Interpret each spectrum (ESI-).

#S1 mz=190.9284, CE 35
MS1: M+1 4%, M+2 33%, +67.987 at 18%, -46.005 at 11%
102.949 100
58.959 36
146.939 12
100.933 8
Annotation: Reads as inorganic or metal-containing ion. (p = 0.80). It comes off at 4.7 min.

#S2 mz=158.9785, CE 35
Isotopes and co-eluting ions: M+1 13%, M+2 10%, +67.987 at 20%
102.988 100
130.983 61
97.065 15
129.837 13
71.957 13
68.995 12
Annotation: Neutral losses: CO to 130.983. It comes off at 4.7 min.

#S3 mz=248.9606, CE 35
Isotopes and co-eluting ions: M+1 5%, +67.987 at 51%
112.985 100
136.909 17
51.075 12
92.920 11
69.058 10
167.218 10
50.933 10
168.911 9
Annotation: Reads as inorganic or metal-containing ion. A better scan would help confirm this. (p = 0.78). It comes off at 4.7 min.

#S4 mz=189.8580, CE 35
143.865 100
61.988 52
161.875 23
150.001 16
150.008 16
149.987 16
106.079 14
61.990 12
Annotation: Reads as inorganic or metal-containing ion. (p = 0.80). It comes off at 4.7 min.

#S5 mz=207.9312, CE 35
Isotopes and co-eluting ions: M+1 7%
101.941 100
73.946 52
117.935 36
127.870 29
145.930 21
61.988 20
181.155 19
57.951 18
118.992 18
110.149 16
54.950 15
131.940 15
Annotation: Reads as inorganic or metal-containing ion. (p = 0.80). It comes off at 4.7 min.

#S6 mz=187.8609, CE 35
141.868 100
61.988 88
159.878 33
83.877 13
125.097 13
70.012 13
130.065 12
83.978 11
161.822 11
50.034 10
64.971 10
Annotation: Reads as inorganic or metal-containing ion. (p = 0.80). It comes off at 4.7 min.

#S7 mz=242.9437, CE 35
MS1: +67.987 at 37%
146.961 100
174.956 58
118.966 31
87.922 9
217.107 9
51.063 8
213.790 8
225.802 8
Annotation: Reads as inorganic or metal-containing ion. A better scan would help confirm this. (p = 0.78). It comes off at 4.7 min.

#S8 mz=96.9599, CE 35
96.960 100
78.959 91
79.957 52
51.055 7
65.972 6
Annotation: Reads as inorganic or metal-containing ion. (p = 0.65). It comes off at 4.7 min.

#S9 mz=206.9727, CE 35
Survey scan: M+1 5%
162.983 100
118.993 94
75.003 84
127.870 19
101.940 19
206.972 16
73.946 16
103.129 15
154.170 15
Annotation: Reads as inorganic or metal-containing ion. A better scan would help confirm this. (p = 0.78). It comes off at 4.7 min.

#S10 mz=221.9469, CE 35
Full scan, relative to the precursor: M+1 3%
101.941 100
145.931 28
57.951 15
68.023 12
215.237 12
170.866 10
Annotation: Reads as inorganic or metal-containing ion. A better scan would help confirm this. (p = 0.78). It comes off at 4.7 min.

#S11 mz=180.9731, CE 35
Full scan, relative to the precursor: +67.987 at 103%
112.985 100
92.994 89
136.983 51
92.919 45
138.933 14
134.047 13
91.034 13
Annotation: [M-H+HCOONa]- of C2HF3O2, probably Trifluoroacetic acid, O=C(O)C(F)(F)F. This ion alone may not settle the call. (p = 0.73). It comes off at 4.7 min.
Annotated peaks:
  m/z 112.985 C2F3O2- (CHNaO2 lost)
  m/z 136.983 C2HF3NaO2- (CO2 lost)

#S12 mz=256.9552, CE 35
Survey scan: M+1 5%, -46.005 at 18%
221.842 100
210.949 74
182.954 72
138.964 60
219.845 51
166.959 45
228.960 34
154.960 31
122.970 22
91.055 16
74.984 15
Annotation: Reads as inorganic or metal-containing ion. (p = 0.80). It comes off at 4.7 min.

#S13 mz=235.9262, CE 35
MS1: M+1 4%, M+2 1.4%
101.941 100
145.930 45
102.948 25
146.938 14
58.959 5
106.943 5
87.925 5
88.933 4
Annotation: Reads as inorganic or metal-containing ion. (p = 0.80). It comes off at 4.8 min.

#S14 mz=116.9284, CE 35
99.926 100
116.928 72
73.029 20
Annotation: Reads as inorganic or metal-containing ion. (p = 0.80). It comes off at 4.8 min.

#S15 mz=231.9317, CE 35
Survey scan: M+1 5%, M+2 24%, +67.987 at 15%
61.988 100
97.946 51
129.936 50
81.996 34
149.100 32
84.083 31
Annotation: Reads as inorganic or metal-containing ion. A better scan would help confirm this. (p = 0.78). It comes off at 4.8 min.

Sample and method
Sample origin: Vibrio cholerae
Acquired on: Thermo Fusion Orbitrap
Material: bacterial cells
Method: rp neg
Strain: N16961 background
Sample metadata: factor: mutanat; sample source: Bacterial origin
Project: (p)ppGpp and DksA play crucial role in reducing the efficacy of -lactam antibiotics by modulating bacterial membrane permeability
